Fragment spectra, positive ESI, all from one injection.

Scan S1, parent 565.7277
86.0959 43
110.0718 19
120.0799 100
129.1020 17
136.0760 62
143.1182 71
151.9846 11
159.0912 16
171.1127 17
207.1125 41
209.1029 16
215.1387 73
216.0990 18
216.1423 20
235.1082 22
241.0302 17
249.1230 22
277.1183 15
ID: Low-mass fragments fit 171.1127 C8H15N2O2+, 159.0912 C10H11N2+, 143.1182 C7H15N2O+, 136.0760 C8H10NO+, 86.0959 C5H12N+. Commonly read as 159.0912 (tryptophan immonium), 136.0760 (tyrosine immonium), 86.0959 (leucine or isoleucine immonium), though other structures fit. RT = 3.5 min

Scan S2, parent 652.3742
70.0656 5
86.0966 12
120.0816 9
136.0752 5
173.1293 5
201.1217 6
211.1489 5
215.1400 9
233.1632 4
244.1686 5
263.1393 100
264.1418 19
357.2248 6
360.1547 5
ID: Low-mass fragments fit 136.0752 C8H10NO+, 86.0966 C5H12N+, 70.0656 C4H8N+. RT = 4.7 min

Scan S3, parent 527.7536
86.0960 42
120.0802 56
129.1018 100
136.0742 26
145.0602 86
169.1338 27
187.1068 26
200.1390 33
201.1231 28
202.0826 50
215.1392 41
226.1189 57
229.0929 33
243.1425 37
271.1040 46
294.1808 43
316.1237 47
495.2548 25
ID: Low-mass fragments fit 169.1338 C9H17N2O+, 145.0602 C5H9N2O3+, 86.0960 C5H12N+. RT = 3.2 min

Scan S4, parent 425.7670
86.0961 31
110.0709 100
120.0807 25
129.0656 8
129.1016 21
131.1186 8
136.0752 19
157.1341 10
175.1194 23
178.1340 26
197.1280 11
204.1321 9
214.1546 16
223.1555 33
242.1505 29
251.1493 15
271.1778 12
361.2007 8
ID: Low-mass fragments fit 136.0752 C8H10NO+, 129.0656 C5H9N2O2+, 110.0709 C5H8N3+, 86.0961 C5H12N+. Commonly read as 136.0752 (tyrosine immonium), 110.0709 (histidine immonium), 86.0961 (leucine or isoleucine immonium), though other structures fit. RT = 3.5 min

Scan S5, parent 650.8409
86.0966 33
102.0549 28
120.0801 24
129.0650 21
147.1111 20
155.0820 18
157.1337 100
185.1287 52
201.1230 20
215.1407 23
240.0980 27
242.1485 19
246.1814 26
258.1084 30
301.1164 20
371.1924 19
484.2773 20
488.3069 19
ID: Low-mass fragments fit 157.1337 C8H17N2O+, 129.0650 C5H9N2O2+, 102.0549 C4H8NO2+, 86.0966 C5H12N+. Commonly read as 86.0966 (leucine or isoleucine immonium), though other structures fit. RT = 3.0 min

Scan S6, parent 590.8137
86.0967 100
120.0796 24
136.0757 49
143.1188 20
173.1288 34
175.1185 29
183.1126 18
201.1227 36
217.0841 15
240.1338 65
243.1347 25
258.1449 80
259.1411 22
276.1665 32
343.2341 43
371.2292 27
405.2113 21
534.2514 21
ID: Low-mass fragments fit 136.0757 C8H10NO+, 86.0967 C5H12N+. Commonly read as 136.0757 (tyrosine immonium), 86.0967 (leucine or isoleucine immonium), though other structures fit. RT = 3.3 min

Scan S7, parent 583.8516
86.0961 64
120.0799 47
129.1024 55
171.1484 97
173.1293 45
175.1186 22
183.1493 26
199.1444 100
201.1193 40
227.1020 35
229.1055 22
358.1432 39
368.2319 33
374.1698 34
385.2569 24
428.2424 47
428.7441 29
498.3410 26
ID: Low-mass fragments fit 86.0961 C5H12N+. Commonly read as 86.0961 (leucine or isoleucine immonium), though other structures fit. RT = 4.1 min

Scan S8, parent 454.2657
84.0801 9 C5H10N+
86.0969 41 C5H12N+
110.0701 11 C5H8N3+
120.0803 100
129.1019 23
136.0756 9 C8H10NO+
143.1179 45 C7H15N2O+
159.0914 9 C10H11N2+
171.1136 9
175.1185 22 C6H15N4O2+
199.1807 8 C11H23N2O+
201.1236 10 C9H17N2O3+
226.1162 10
229.1181 15 C10H17N2O4+
233.1647 22 C14H21N2O+
261.1616 10
416.1775 10
437.2166 8
ID: Ion formula probably C21H36N5O6+. This spectrum alone may not be enough to confirm it. RT = 4.0 min

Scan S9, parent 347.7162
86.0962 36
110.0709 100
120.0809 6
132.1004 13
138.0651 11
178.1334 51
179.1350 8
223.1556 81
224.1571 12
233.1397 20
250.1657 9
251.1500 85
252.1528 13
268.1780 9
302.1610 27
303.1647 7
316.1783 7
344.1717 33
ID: Low-mass fragments fit 110.0709 C5H8N3+, 86.0962 C5H12N+. Commonly read as 110.0709 (histidine immonium), 86.0962 (leucine or isoleucine immonium), though other structures fit. RT = 3.7 min

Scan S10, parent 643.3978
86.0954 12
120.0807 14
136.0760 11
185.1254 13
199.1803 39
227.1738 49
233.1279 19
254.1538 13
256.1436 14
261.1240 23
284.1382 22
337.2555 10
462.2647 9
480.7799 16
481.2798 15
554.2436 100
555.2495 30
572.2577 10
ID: Low-mass fragments fit 136.0760 C8H10NO+. RT = 4.4 min

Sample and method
Sample origin: Mus musculus
Instrument: impact
Preparation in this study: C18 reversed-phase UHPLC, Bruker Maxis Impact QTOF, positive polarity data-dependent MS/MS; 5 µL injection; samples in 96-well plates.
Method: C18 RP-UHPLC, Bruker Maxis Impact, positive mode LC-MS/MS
Tags: GNPS, Metabolomics, mus musculus
Repository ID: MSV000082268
